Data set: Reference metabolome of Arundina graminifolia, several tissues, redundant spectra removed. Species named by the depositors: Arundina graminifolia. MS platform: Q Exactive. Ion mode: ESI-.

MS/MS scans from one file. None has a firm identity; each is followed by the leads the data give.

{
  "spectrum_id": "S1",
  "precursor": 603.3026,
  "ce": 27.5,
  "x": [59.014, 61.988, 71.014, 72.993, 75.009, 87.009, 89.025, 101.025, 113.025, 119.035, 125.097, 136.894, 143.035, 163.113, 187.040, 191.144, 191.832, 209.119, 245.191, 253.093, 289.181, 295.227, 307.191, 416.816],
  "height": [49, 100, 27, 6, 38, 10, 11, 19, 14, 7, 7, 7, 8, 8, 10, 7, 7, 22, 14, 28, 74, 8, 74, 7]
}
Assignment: Ion formula C29H47O13-; adduct and structure open.

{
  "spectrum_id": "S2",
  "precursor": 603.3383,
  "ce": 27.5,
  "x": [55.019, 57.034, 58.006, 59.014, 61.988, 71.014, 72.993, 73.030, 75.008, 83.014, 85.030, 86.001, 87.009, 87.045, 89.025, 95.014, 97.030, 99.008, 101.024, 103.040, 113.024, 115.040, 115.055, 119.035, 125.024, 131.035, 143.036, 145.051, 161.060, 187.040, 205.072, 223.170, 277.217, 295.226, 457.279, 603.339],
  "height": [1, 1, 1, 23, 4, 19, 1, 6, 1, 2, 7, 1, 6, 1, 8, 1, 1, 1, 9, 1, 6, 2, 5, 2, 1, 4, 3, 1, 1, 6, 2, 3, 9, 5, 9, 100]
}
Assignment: Tentative composition C30H51O12-.

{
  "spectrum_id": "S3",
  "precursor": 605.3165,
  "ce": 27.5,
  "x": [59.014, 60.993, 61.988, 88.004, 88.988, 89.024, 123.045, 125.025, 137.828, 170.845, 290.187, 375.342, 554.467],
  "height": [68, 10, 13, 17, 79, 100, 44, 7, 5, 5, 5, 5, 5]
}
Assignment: By mass alone: 125.025 C6H5O3-, 123.045 C7H7O2-, 89.024 C3H5O3-, 59.014 C2H3O2-. Commonly read as 89.024 (lactate), though other structures fit.

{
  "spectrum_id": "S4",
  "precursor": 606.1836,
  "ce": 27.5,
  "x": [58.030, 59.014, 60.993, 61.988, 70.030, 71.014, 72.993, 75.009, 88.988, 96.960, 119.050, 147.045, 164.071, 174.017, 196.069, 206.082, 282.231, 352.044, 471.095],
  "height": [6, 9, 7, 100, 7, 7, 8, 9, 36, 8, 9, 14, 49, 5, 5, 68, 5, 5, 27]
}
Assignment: By mass alone: 119.050 C8H7O-, 75.009 C2H3O3-, 72.993 C2HO3-, 71.014 C3H3O2-, 70.030 C3H4NO-, 59.014 C2H3O2-, 58.030 C2H4NO-.

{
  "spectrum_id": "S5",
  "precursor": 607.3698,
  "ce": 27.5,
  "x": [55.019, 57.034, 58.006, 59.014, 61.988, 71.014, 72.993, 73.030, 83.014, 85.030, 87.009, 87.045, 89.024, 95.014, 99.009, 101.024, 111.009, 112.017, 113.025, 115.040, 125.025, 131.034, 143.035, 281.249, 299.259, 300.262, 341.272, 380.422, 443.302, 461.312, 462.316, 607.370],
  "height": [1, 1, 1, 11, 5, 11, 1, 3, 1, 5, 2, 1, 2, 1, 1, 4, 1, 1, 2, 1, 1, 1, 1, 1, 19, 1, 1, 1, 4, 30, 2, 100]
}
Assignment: Fragments: 461.312 C24H45O8-, 299.259 C18H35O3-, 71.014 C3H3O2-, 59.014 C2H3O2-. Tentative composition C30H55O12-.

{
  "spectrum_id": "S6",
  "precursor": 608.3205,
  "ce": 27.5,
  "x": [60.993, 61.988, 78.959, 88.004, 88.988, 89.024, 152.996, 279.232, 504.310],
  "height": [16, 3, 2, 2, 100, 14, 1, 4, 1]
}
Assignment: Tentative formulas, best first: C28H51NO11P- 0.63. If right, neutral C28H52NO11P, [M-H]-. Under C28H51NO11P-: fragments: 88.988 C2HO4-, 60.993 CHO3-.

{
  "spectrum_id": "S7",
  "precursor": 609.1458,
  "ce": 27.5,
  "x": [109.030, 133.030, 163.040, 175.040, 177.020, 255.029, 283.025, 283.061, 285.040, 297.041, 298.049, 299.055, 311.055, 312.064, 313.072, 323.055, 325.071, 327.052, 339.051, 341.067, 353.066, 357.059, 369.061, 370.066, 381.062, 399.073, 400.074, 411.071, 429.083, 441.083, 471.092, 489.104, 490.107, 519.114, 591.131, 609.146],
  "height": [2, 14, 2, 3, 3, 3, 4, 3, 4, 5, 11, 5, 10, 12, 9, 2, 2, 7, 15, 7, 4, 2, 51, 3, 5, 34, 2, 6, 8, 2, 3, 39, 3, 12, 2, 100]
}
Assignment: Fragments: 489.104 C23H21O12-, 399.073 C20H15O9-. Ion formula C27H29O16-; adduct and structure open.

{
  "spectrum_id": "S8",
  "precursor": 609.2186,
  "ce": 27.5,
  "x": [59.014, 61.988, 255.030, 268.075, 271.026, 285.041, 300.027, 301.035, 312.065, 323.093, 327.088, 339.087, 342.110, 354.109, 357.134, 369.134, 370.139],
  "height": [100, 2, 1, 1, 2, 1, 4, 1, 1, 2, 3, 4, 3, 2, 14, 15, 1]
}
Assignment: Tentative composition C29H37O14-.

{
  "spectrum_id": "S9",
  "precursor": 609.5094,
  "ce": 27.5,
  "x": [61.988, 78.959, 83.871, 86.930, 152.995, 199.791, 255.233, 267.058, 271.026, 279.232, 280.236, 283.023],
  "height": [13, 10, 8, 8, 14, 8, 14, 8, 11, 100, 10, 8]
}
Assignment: Tentative composition C37H69O6-.

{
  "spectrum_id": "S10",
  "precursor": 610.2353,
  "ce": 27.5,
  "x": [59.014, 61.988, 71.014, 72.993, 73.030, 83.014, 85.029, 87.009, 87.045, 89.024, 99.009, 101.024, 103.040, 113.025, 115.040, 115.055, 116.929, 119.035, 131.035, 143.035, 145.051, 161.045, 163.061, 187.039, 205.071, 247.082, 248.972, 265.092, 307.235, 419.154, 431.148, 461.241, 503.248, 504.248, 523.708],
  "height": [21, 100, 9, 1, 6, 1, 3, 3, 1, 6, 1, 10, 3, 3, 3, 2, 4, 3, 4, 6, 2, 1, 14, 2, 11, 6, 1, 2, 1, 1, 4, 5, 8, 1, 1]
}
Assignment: By mass alone: 163.061 C6H11O5-, 101.024 C4H5O3-, 89.024 C3H5O3-, 73.030 C3H5O2-, 71.014 C3H3O2-, 59.014 C2H3O2-.

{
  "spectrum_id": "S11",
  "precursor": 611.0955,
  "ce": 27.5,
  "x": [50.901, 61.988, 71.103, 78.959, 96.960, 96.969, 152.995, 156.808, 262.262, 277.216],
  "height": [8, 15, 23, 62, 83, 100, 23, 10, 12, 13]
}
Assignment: Reads as inorganic or metal-containing ion.

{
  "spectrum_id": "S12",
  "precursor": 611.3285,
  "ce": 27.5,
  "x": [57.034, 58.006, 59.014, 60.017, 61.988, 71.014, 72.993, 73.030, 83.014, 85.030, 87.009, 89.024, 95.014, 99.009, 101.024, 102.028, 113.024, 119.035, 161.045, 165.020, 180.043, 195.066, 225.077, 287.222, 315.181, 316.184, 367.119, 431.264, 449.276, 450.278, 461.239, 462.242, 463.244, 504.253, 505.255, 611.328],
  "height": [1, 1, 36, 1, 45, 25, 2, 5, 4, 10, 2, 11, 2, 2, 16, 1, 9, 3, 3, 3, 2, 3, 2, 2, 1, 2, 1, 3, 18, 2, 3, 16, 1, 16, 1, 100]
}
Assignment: Ion formula C28H51O14-; adduct and structure open.

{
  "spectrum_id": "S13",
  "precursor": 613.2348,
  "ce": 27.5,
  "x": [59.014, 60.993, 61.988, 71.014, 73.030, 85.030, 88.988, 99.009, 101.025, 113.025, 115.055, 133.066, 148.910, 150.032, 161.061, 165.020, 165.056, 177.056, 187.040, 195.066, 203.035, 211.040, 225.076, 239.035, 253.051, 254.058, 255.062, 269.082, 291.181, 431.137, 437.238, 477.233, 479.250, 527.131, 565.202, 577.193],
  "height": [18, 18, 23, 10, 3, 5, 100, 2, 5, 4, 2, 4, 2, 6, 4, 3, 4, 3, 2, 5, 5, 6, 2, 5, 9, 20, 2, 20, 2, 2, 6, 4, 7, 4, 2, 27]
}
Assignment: Peaks explained: 269.082 C16H13O4-, 88.988 C2HO4-. Tentative composition C25H41O17-.

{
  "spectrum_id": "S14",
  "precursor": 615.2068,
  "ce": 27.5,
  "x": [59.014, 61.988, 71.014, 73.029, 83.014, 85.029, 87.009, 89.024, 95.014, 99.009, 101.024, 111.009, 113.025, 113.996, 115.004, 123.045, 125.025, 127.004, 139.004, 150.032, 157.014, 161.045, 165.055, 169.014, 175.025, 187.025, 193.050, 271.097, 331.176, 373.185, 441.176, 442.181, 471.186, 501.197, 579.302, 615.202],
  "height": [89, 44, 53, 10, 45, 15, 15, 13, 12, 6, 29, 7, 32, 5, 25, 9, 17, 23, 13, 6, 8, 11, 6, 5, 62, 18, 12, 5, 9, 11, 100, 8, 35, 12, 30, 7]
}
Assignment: By mass alone: 127.004 C5H3O4-, 125.025 C6H5O3-, 115.004 C4H3O4-, 113.025 C5H5O3-, 101.024 C4H5O3-, 83.014 C4H3O2-, 71.014 C3H3O2-, 59.014 C2H3O2-. Commonly read as 113.025 (hexuronic acid or hexose fragment), though other structures fit.

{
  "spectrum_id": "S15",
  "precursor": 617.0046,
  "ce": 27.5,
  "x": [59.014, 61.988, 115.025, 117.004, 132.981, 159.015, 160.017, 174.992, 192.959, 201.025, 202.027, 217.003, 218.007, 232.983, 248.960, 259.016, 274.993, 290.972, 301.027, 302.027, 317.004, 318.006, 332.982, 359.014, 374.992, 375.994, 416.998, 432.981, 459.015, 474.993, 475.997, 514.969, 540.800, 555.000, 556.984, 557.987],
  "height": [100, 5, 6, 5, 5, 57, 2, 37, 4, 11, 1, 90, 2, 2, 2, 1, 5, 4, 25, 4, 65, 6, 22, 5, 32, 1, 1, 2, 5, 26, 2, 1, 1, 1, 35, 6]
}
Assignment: Mass differences fit C2H4O2 to 556.984. By mass alone: 59.014 C2H3O2-.
